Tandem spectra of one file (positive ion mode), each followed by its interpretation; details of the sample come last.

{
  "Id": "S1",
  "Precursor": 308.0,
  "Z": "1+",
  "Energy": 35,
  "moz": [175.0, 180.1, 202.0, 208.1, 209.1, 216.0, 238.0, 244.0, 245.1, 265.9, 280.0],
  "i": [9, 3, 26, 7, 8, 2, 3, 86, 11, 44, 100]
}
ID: Likely inorganic or metal-containing ion. A better scan would help confirm this. Retention 3400 s.

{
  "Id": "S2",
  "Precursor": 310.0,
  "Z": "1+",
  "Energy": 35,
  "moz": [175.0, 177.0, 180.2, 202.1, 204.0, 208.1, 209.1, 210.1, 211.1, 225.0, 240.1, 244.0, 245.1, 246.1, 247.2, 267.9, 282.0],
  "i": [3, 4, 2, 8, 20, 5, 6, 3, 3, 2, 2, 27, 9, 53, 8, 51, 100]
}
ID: Likely inorganic or metal-containing ion. A better scan would help confirm this. Retention 3322 s.

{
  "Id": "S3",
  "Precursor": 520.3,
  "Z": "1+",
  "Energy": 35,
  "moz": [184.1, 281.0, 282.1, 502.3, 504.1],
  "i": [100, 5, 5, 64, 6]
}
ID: Tentative composition C26H51NO7P+. A better scan would help confirm this. Retention 2362 s.

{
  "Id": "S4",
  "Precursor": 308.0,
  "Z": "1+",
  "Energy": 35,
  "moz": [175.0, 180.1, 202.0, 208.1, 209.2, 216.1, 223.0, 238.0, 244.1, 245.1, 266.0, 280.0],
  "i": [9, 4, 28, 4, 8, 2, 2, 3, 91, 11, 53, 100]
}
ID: Likely inorganic or metal-containing ion. A better scan would help confirm this. Retention 3314 s.

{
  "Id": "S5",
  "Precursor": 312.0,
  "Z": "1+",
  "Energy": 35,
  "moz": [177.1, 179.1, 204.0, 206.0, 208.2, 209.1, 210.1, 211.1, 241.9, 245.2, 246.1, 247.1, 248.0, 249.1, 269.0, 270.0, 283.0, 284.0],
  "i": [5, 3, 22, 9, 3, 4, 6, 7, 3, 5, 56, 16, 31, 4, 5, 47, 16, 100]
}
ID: Likely inorganic or metal-containing ion. A better scan would help confirm this. Retention 3346 s.

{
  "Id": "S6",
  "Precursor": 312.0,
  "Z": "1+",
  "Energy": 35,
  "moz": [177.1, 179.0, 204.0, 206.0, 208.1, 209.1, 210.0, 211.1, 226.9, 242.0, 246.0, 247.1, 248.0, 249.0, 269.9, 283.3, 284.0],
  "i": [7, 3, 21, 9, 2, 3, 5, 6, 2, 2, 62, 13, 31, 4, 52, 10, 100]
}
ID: Likely inorganic or metal-containing ion. A better scan would help confirm this. Retention 3322 s.

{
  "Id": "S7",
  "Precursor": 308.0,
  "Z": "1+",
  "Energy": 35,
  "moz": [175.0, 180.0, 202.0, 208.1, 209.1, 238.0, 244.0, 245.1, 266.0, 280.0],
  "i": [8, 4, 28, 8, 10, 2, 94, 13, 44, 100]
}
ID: Likely inorganic or metal-containing ion. A better scan would help confirm this. Retention 3352 s.

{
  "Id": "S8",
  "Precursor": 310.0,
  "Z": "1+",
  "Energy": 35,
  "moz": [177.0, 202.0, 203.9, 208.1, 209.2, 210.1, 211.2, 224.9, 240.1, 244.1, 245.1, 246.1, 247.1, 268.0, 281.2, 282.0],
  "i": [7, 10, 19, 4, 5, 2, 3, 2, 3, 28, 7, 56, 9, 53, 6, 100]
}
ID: Likely inorganic or metal-containing ion. A better scan would help confirm this. Retention 3346 s.

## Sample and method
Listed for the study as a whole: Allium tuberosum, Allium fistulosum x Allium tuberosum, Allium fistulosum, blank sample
MS platform: LTQ-FT (Thermo Fisher Scientific)
Sample: tissue: leaf; cultivar: Kinumidori; organism: Allium tuberosum
Data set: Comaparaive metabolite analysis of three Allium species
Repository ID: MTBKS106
